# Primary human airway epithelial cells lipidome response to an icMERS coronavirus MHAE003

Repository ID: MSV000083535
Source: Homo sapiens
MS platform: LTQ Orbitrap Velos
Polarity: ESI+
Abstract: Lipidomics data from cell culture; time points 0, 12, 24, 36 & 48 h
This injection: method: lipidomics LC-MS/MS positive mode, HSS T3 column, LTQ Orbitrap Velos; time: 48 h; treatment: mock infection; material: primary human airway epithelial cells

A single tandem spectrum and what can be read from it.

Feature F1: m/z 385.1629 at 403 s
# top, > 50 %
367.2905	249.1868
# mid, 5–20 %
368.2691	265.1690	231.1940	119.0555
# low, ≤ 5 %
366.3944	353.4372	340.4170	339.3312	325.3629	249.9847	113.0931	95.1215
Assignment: The ion is C22H25O6+. A better scan would help confirm this.
